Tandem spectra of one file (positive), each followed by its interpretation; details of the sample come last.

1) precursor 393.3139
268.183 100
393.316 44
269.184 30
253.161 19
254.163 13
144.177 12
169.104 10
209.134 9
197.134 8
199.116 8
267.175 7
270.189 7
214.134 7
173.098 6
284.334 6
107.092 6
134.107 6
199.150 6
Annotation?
Ion formula probably C28H41O+. A better scan would help confirm this. Retention time: 541 s.
Peak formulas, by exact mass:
  m/z 173.098 C12H13O+
  m/z 197.134 C15H17+
  m/z 199.150 C15H19+
  m/z 209.134 C16H17+
  m/z 253.161 C18H21O+
  m/z 267.175 C19H23O+
  m/z 268.183 C19H24O+•
  m/z 393.316 C28H41O+ precursor
Candidates, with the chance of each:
  Ergosterol peroxide, CC(C)C(C)C=CC(C)C1CCC2C1(C)CCC1C23C=CC2(CC(O)CCC12C)OO3 as [M+H-2H2O]+ 0.30
  3beta,5alpha-dihydroxyergosta-7,22-dien-6-one, CC(C)C(C)C=CC(C)C1CCC2C3=CC(=O)C4(O)CC(O)CCC4(C)C3CCC21C as [M+H-2H2O]+ 0.05
  C=C1CCC(O)CC1=CC=C1C=CCC2(C)C1CCC2C(C)C=CC(=C)C(C)C as [M+H]+ 0.04
  not listed 0.61

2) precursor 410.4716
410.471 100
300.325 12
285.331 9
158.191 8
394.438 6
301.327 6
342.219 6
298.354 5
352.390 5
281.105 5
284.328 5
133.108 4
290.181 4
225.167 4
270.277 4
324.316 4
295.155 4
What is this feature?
Ion formula probably C28H60N+. A better scan would help confirm this. Retention time: 667 s.

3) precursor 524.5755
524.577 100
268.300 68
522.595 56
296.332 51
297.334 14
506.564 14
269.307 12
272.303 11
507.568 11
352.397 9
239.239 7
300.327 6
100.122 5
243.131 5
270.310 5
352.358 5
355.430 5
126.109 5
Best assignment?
C35H74NO+; most likely C35H73NO as [M+H]+. No structure assigned. Class: Organonitrogen compounds. Retention time: 572 s.
Peak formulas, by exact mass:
  m/z 239.239 C16H31O+
  m/z 268.300 C18H38N+
  m/z 296.332 C20H42N+
  m/z 300.327 C19H42NO+
  m/z 352.397 C24H50N+
  m/z 524.577 C35H74NO+ precursor

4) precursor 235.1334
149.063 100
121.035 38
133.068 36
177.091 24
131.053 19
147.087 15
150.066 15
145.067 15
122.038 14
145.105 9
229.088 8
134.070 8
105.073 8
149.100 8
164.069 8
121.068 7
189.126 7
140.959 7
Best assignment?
The ion is C14H19O3+. A better scan would help confirm this. Some main peaks are unassigned, so the spectrum may be mixed. Retention time: 301 s.

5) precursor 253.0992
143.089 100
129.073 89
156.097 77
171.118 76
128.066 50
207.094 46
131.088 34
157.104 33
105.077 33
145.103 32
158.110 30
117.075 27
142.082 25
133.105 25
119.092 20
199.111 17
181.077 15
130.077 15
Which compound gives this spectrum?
Tentative formulas, best first: C12H17N2O2S+, score 0.62. If right, neutral C12H16N2O2S, [M+H]+. Assuming C12H17N2O2S+: assigned ions: 181.077 C12H9N2+, 145.103 C11H13+, 143.089 C8H15S+, 129.073 C7H13S+, 117.075 C6H13S+. Retention time: 256 s.

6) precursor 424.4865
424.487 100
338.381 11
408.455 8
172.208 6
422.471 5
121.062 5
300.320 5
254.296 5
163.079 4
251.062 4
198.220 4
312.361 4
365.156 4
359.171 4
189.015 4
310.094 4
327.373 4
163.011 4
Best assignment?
Ion formula probably C29H62N+. A better scan would help confirm this. Retention time: 680 s.

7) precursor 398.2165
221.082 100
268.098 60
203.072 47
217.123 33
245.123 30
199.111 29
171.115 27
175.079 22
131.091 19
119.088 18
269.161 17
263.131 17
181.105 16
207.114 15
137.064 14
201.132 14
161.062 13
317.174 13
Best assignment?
The ion is C20H32NO7+. Retention time: 197 s.

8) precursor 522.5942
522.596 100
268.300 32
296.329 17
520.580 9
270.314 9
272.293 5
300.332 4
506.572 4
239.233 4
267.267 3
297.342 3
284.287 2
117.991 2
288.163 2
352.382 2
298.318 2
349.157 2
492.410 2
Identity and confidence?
Ion formula probably C36H76N+. Retention time: 724 s.

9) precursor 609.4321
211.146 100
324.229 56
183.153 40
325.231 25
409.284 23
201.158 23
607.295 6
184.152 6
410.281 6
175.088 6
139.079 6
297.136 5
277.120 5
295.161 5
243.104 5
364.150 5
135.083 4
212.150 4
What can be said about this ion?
C31H57N6O6+; most likely C31H56N6O6 as [M+H]+. No structure assigned. Retention time: 224 s.
Peak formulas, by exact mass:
  m/z 175.088 C10H11N2O+
  m/z 211.146 C11H19N2O2+
  m/z 243.104 C15H15O3+
  m/z 295.161 C10H23N4O6+
  m/z 324.229 C17H30N3O3+
  m/z 409.284 C21H37N4O4+
Candidates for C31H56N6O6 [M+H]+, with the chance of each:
  CCC(C)C(NC(=O)C1CCCN1)C(=O)NC(CC(C)C)C(=O)NC(C)(C)C(=O)N1CCCC1C(=O)NC(CO)C(C)C 0.12
  not listed 0.88

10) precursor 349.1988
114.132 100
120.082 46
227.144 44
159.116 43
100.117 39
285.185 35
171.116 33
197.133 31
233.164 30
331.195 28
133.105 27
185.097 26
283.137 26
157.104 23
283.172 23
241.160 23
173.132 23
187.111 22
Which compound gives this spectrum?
Losses from the precursor: CH2O2 + H2O to 285.185. Low-mass fragments fit 120.082 C8H10N+. Possible markers: 120.082 (phenylalanine immonium). Retention time: 225 s.

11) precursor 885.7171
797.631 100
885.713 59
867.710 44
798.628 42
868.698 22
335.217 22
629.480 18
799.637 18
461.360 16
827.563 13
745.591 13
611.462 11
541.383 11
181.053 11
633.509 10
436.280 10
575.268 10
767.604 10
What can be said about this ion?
Losses from the precursor: NH3 to 868.698, H2O to 867.710. Retention time: 647 s.

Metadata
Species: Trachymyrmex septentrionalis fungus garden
Acquired on: maXis
Study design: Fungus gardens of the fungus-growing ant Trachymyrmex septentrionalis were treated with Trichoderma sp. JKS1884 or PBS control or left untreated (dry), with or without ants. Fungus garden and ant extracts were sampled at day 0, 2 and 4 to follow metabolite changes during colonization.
Treatment: Trichoderma sp. JKS1884
Material: fungus garden
Time: day 4
Extract: dichloromethane:methanol 2:1
Study: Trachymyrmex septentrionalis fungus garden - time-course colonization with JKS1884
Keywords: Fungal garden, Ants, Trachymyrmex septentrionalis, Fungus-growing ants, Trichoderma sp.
